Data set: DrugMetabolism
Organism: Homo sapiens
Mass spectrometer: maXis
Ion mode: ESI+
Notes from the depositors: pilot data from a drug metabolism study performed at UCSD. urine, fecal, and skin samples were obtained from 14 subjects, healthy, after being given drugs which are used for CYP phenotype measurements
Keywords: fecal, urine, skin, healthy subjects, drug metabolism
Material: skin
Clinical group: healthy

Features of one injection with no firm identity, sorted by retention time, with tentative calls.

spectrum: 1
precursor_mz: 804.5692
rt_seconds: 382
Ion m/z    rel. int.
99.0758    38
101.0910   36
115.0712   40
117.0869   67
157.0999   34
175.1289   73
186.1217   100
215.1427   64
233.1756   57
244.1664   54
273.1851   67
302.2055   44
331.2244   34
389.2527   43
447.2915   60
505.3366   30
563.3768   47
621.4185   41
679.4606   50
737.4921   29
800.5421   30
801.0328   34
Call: Best ion formula, uncertain: C45H79N3O7P+. This ion alone may not settle the call.
Peak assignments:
737.4921 C44H70N2O5P+ (loss of CH9NO2)
679.4606 C39H68O7P+ (loss of C6H11N3)
621.4185 C36H62O6P+ (loss of C9H17N3O)
563.3768 C28H56N2O7P+
302.2055 C14H28N3O4+
273.1851 C18H25O2+
215.1427 C15H19O+
186.1217 C8H16N3O2+
157.0999 C12H13+

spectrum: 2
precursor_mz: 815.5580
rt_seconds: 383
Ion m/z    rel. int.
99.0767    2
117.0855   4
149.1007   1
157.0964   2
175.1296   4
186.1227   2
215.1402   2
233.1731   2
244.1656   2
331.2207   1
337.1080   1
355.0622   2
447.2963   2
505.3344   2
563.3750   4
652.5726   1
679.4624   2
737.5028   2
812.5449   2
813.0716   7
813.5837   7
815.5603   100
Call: Best ion formula, uncertain: C46H81NaO8P+. This ion alone may not settle the call.

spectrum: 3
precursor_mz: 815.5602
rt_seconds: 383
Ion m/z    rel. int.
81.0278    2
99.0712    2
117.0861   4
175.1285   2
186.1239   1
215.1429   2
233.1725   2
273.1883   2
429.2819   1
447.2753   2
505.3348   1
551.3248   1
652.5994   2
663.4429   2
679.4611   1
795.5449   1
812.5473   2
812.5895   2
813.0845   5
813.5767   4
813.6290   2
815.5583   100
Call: Best ion formula, uncertain: C46H81NaO8P+. This ion alone may not settle the call.

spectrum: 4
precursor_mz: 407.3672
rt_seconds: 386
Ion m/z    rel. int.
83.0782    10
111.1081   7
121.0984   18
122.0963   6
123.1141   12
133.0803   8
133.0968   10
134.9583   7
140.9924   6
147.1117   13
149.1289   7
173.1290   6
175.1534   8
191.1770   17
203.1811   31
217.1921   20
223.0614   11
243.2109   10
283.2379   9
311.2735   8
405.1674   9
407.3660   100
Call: Ion formula C30H47+; adduct and structure open. A better scan would help confirm this.

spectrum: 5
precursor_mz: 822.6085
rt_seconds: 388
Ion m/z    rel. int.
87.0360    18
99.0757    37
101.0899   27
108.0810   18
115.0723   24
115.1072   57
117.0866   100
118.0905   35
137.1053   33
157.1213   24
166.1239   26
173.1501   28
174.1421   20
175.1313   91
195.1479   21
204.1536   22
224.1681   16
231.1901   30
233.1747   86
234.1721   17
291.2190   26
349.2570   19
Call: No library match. Formula: undetermined. Low-mass fragments fit 108.0810 C7H10N+.

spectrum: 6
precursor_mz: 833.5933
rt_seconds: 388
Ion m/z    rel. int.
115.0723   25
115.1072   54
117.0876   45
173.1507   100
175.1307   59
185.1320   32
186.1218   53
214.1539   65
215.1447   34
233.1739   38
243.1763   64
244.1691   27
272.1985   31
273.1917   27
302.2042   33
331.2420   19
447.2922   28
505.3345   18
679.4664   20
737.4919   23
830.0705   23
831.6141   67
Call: Best ion formula, uncertain: C48H83NO8P+. What was isolated is the M+1 isotope of that ion.

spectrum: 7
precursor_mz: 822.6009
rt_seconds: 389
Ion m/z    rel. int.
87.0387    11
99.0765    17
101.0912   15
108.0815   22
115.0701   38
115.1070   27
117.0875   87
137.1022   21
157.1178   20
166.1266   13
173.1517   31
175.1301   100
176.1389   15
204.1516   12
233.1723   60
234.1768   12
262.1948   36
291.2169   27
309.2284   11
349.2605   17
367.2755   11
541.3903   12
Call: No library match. Formula: undetermined. Low-mass fragments fit 108.0815 C7H10N+.

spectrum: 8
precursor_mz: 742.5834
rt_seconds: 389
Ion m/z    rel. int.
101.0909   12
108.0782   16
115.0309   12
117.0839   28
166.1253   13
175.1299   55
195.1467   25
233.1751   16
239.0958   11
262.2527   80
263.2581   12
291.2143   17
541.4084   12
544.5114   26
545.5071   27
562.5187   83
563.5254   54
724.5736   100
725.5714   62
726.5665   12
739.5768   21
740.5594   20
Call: Probably HexCer 36:2;O3, C42H79NO9, as [M+H]+.
Peak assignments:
724.5736 C42H78NO8+ (loss of H2O)
562.5187 C36H68NO3+ (loss of C6H12O6)
544.5114 C36H66NO2+ (loss of C6H14O7)
541.4084 C31H57O7+
291.2143 C15H31O5+
262.2527 C18H32N+
233.1751 C12H25O4+

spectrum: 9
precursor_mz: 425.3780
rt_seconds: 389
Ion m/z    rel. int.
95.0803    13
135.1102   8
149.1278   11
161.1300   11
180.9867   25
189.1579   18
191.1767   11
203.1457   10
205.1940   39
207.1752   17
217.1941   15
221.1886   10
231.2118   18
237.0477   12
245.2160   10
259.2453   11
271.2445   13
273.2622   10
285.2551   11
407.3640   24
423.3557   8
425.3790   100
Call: Ion formula C30H49O+; adduct and structure open.

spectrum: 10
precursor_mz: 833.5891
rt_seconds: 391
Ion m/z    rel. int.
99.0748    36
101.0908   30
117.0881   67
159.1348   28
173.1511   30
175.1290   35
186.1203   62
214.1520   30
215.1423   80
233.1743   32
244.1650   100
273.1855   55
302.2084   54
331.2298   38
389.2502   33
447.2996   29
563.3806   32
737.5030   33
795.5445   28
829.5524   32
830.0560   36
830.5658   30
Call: A weak lead: PC 40:7, C48H82NO8P, [M+H]+. What was isolated is the M+1 isotope of that ion.

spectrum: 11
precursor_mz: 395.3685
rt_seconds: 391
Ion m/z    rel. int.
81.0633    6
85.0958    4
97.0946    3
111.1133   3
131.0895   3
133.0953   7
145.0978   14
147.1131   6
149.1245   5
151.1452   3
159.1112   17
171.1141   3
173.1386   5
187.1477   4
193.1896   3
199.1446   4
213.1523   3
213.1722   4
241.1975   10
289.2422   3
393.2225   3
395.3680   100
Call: Best ion formula, uncertain: C29H47+. A better scan would help confirm this.

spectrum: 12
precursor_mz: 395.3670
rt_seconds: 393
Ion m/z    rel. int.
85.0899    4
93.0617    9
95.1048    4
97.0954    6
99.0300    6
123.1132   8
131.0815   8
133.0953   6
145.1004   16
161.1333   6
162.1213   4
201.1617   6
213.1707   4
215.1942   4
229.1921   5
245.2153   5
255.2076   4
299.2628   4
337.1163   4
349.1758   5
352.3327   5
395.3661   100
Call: Best ion formula, uncertain: C29H47+. A better scan would help confirm this.

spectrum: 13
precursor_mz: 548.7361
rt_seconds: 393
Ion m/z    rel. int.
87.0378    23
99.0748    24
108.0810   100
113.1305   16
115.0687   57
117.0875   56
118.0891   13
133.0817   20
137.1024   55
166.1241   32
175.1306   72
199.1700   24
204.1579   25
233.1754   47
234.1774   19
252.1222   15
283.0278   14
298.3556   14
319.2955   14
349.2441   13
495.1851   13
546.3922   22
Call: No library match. Formula: undetermined. Low-mass fragments fit 113.1305 C8H17+, 108.0810 C7H10N+.

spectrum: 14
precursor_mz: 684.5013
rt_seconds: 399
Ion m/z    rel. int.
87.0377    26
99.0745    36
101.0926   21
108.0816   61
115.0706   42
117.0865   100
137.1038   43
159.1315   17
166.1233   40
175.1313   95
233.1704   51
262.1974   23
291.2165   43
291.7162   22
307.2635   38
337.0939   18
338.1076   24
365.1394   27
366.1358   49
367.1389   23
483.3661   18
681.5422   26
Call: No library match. Formula: undetermined. Low-mass fragments fit 166.1233 C10H16NO+, 108.0816 C7H10N+.

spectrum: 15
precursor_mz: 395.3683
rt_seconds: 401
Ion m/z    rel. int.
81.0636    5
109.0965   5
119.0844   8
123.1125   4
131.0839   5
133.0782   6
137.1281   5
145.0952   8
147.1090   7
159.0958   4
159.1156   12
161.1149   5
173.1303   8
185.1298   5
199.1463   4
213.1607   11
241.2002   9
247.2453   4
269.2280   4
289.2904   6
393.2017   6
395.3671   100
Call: Best ion formula, uncertain: C29H47+. A better scan would help confirm this.

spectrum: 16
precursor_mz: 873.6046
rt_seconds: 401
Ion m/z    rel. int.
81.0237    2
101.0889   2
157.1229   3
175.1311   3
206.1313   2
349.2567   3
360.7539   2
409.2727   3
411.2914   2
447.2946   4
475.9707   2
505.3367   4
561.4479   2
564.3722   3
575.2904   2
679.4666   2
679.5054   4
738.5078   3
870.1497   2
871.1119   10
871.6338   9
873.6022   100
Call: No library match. Formula: undetermined. Low-mass fragments fit 157.1229 C9H17O2+.

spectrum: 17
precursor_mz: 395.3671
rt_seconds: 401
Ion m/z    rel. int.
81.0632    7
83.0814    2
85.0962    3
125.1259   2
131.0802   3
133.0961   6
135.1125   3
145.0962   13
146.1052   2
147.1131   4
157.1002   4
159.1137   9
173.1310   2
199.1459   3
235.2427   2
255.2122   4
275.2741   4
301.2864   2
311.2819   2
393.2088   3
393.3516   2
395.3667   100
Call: Best ion formula, uncertain: C29H47+. A better scan would help confirm this.

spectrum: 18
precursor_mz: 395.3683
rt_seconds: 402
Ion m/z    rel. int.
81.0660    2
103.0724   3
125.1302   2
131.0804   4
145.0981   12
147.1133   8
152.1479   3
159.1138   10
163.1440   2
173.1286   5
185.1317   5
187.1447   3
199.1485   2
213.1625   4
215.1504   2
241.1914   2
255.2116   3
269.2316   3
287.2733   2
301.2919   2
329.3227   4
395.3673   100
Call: Best ion formula, uncertain: C29H47+.

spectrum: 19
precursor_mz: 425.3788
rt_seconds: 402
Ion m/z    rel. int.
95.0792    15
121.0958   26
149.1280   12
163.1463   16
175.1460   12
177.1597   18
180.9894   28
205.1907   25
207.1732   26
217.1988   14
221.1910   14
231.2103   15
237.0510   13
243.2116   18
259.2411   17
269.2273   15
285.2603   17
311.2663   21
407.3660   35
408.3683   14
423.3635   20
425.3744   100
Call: Ion formula C30H49O+; adduct and structure open.

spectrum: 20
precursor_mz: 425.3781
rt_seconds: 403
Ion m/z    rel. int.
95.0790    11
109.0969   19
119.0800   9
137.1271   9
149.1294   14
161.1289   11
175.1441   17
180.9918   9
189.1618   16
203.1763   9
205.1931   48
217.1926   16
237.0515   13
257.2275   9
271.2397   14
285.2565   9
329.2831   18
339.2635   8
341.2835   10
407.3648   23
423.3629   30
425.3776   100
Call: Ion formula C30H49O+; adduct and structure open.

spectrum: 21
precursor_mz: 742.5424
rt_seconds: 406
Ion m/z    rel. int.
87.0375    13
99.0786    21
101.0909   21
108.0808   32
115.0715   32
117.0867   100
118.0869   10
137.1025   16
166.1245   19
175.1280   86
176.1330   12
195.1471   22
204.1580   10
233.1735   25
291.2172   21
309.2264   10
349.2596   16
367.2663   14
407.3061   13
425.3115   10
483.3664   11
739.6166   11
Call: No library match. Formula: undetermined. Low-mass fragments fit 118.0869 C5H12NO2+, 108.0808 C7H10N+.

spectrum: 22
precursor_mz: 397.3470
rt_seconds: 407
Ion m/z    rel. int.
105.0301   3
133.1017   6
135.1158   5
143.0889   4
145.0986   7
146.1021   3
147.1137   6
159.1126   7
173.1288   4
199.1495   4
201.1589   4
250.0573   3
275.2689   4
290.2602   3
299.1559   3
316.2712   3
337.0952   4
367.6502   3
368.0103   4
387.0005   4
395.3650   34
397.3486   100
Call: Best ion formula, uncertain: C28H45O+.
